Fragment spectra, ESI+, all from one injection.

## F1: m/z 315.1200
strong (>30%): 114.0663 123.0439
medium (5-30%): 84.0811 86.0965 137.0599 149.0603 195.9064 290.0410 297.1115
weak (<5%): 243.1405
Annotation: Ranked ion formulas (unconfirmed): C14H15N6O3+ (73% of fragment height). Top candidate: [M+H]+ of C14H14N6O3. Assuming C14H15N6O3+: fragments: 149.0603 C9H9O2+, 137.0599 C8H9O2+, 123.0439 C7H7O2+, 114.0663 C4H8N3O+, 84.0811 C5H10N+. tR 147 s.

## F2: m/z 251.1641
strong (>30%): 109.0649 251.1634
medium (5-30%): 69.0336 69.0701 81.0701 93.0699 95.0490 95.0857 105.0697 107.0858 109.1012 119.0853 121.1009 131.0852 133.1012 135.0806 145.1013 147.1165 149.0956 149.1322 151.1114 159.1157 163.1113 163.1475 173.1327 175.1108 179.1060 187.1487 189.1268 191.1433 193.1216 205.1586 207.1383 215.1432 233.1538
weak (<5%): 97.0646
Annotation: Precursor loses H2O to 233.1538, 2 H2O to 215.1432, CH2O2 to 205.1586, C2H4O2 to 191.1433. Small ions: 173.1327 C13H17+, 163.1475 C12H19+, 149.1322 C11H17+, 147.1165 C11H15+, 145.1013 C11H13+, 135.0806 C9H11O+, 133.1012 C10H13+, 131.0852 C10H11+, 121.1009 C9H13+, 119.0853 C9H11+, 109.1012 C8H13+, 109.0649 C7H9O+, 107.0858 C8H11+, 105.0697 C8H9+, 97.0646 C6H9O+, 95.0857 C7H11+, 95.0490 C6H7O+, 93.0699 C7H9+, 81.0701 C6H9+, 69.0701 C5H9+, 69.0336 C4H5O+. tR 143 s.

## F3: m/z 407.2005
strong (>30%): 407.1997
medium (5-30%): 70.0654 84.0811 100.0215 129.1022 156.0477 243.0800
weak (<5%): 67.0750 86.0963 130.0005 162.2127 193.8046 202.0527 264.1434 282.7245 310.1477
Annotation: Small ions: 129.1022 C6H13N2O+, 86.0963 C5H12N+, 84.0811 C5H10N+, 70.0654 C4H8N+. tR 151 s.

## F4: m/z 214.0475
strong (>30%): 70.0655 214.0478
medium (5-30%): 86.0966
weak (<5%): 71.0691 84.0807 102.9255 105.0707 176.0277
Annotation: Best ion formula, uncertain: C10H9NNaO3+. Another ion of the same compound would help confirm this. tR 144 s.

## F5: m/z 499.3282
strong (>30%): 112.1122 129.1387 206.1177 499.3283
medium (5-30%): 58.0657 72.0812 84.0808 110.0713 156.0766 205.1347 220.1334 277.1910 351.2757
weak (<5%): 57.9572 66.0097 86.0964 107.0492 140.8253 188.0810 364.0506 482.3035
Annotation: Tentatively O=C(CCc1ccccc1O)NCCCNCCCCNCCCNC(=O)CCc1ccccc1O or a related isomer (C28H42N4O4, [M+H]+). (p = 0.51). tR 148 s.
Peak assignments: 499.3283 C28H43N4O4+ precursor; 482.3035 C28H40N3O4+; 351.2757 C19H35N4O2+; 277.1910 C16H25N2O2+; 220.1334 C13H18NO2+; 206.1177 C12H16NO2+; 156.0766 C6H10N3O2+; 129.1387 C7H17N2+; 112.1122 C7H14N+; 110.0713 C5H8N3+; 84.0808 C5H10N+; 72.0812 C4H10N+; 58.0657 C3H8N+
Possible structures for C28H42N4O4 [M+H]+ (probability): O=C(CCc1ccccc1O)NCCCNCCCCNCCCNC(=O)CCc1ccccc1O, p=17%; NCCCNCCCCN(CCCNC(=O)CCc1ccc(O)cc1)C(=O)CCc1ccc(O)cc1 (in silico), p=7%; O=C(CCc1ccc(O)cc1)NCCCNCCCCNCCCNC(=O)CCc1ccc(O)cc1, p=4%; not listed, p=72%

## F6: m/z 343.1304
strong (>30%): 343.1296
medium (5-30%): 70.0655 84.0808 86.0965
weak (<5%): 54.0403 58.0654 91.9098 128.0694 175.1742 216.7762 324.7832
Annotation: Small ions: 86.0965 C5H12N+, 84.0808 C5H10N+, 70.0655 C4H8N+, 58.0654 C3H8N+. tR 149 s.

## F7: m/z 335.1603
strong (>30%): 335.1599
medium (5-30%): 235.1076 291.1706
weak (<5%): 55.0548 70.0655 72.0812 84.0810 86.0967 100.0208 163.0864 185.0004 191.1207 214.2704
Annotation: Best ion formula, uncertain: C17H23N2O5+. This scan alone may not settle the call. (p = 0.73). tR 143 s.
Peak assignments: 335.1599 C17H23N2O5+ precursor; 291.1706 C16H23N2O3+; 235.1076 C12H15N2O3+; 163.0864 C9H11N2O+; 86.0967 C5H12N+; 84.0810 C5H10N+; 72.0812 C4H10N+; 70.0655 C4H8N+; 55.0548 C4H7+

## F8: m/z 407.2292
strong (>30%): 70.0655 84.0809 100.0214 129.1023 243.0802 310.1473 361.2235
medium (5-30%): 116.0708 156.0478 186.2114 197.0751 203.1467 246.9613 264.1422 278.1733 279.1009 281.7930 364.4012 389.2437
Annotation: Best ion formula, uncertain: C20H31N4O5+. This scan alone may not settle the call. (p = 0.73). tR 150 s.
Peak assignments: 361.2235 C19H29N4O3+; 278.1733 C14H22N4O2+•; 129.1023 C6H13N2O+; 116.0708 C5H10NO2+; 84.0809 C5H10N+; 70.0655 C4H8N+

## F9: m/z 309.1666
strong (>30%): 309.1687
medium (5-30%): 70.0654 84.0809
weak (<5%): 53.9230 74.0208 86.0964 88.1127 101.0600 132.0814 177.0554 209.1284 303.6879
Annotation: Small ions: 101.0600 C5H9O2+, 88.1127 C5H14N+, 86.0964 C5H12N+, 84.0809 C5H10N+, 70.0654 C4H8N+. tR 143 s.

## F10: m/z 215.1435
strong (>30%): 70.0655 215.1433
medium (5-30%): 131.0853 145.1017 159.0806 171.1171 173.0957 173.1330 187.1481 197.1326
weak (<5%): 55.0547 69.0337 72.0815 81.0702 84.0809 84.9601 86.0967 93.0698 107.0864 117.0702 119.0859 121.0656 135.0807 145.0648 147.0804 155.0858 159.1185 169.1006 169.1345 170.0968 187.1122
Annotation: Precursor loses H2O to 197.1326, CO to 187.1481, C3H6 to 173.0957, C4H8 to 159.0806. Small ions: 173.1330 C13H17+, 171.1171 C13H15+, 145.1017 C11H13+, 131.0853 C10H11+. tR 142 s.

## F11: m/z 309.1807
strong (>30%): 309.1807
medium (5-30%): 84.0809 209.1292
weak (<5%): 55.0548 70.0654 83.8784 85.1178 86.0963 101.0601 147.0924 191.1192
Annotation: Best ion formula, uncertain: C16H25N2O4+. (p = 0.58). tR 149 s.
Peak assignments: 309.1807 C16H25N2O4+ precursor; 209.1292 C11H17N2O2+; 147.0924 C9H11N2+; 101.0601 C5H9O2+; 86.0963 C5H12N+; 84.0809 C5H10N+; 70.0654 C4H8N+; 55.0548 C4H7+

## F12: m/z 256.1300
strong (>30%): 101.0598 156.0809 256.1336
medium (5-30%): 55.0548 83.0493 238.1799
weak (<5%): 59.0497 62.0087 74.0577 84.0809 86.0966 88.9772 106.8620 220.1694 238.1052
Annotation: Best ion formula, uncertain: C16H18NO2+. (p = 0.77). tR 145 s.
Peak assignments: 256.1336 C16H18NO2+ precursor; 156.0809 C11H10N+; 101.0598 C5H9O2+; 84.0809 C5H10N+; 83.0493 C5H7O+; 59.0497 C3H7O+; 55.0548 C4H7+

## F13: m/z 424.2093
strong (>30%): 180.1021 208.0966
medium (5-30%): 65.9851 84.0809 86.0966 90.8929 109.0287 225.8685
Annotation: Ranked ion formulas (unconfirmed): C18H35NO8P+ (79% of fragment height); C23H31NNaO5+ (79% of fragment height). Small ions: 109.0287 C6H5O2+, 86.0966 C5H12N+, 84.0809 C5H10N+. tR 146 s.

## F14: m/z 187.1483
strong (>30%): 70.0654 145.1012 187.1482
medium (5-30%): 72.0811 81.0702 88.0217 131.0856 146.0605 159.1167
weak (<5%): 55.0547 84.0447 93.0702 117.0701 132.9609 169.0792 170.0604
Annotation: Precursor loses C2H4 to 159.1167, C3H6 to 145.1012, C4H8 to 131.0856. Small ions: 159.1167 C12H15+, 145.1012 C11H13+, 131.0856 C10H11+, 117.0701 C9H9+, 93.0702 C7H9+, 81.0702 C6H9+, 55.0547 C4H7+. tR 142 s.

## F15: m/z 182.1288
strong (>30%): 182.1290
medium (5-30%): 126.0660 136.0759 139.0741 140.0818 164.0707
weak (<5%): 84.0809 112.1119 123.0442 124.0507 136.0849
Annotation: Likely formula C9H15N3O ([M+H]+, ion C9H16N3O+). (p = 0.72). tR 145 s.
Peak assignments: 182.1290 C9H16N3O+ precursor; 140.0818 C6H10N3O+; 139.0741 C6H9N3O+•; 136.0759 C8H10NO+; 126.0660 C5H8N3O+; 124.0507 C5H6N3O+; 112.1119 C7H14N+; 84.0809 C5H10N+

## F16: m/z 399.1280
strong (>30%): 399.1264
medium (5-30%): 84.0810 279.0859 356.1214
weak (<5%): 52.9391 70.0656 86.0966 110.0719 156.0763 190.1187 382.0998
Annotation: Tentatively Riboflavin, Cc1cc2nc3c(=O)[nH]c(=O)nc-3n(CC(O)C(O)C(O)CO)c2cc1C (C17H20N4O6, [M+Na]+). Likely class: Pteridines and derivatives. (p = 0.64). tR 150 s.
Peak assignments: 399.1264 C17H20N4NaO6+ precursor; 382.0998 C17H17N3NaO6+; 356.1214 C16H19N3NaO5+; 190.1187 C7H16N3O3+; 156.0763 C6H10N3O2+; 110.0719 C5H8N3+; 86.0966 C5H12N+; 84.0810 C5H10N+; 70.0656 C4H8N+
Possible structures for C17H20N4O6 [M+Na]+ (probability): Riboflavin, Cc1cc2nc3c(=O)[nH]c(=O)nc-3n(CC(O)C(O)C(O)CO)c2cc1C, p=64%; Cc1cc2nc(-c3nnco3)c(=O)n(CC(O)C(O)C(O)CO)c2cc1C, p=11%; Cc1cc(CC(O)C(O)C(O)CO)c2nc3[nH]c(=O)[nH]c(=O)c3nc2c1C, p=10%; not listed, p=15%

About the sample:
Organism: Mus musculus
Instrument: Q Exactive
Time: day 48
Method: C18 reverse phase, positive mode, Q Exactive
Social defeat: SD
Treatment: vehicle (borate-buffered saline)
Material: feces
Strain: C57BL/6N
Latitude and longitude as deposited: 40.10 N, 107.25 W
Setting: normal light:dark cycle
Project: ONR Primary - Stool
MassIVE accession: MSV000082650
